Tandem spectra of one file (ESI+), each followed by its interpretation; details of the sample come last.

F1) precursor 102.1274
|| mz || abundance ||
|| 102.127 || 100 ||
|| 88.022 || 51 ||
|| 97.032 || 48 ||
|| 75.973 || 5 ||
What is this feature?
Ion formula probably C6H16N+. It comes off at 508 s.

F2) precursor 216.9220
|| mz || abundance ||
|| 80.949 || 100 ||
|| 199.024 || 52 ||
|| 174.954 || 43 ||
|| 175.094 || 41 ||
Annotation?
Ion formula probably C5H4Cl3O3+. Some main peaks are unassigned, so the spectrum may be mixed. It comes off at 535 s.

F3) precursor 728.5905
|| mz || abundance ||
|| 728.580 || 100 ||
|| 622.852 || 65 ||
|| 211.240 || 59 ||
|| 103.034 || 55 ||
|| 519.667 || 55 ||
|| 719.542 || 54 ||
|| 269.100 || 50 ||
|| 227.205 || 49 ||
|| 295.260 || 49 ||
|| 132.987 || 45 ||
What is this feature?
Ion formula probably C38H82NO11+. This scan alone may not settle the call. Some main peaks are unassigned, so the spectrum may be mixed. It comes off at 527 s.

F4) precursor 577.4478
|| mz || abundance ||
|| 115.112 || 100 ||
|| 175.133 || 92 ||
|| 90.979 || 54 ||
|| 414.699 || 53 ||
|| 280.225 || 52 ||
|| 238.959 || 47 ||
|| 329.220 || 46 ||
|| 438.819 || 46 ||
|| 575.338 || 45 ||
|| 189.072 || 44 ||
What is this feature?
Ion formula probably C35H61O6+. This scan alone may not settle the call. Some main peaks are unassigned, so the spectrum may be mixed. It comes off at 541 s.

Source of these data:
Sample origin: Homo sapiens
Mass spectrometer: maXis
Study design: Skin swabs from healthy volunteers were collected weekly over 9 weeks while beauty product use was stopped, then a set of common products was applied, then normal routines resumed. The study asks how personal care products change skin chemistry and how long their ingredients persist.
Time: week 0.5
Material: skin swab, Armpit
Clinical group: healthy
Method: C18 positive ESI, maXis Q-TOF
Treatment: personal products before study
Study: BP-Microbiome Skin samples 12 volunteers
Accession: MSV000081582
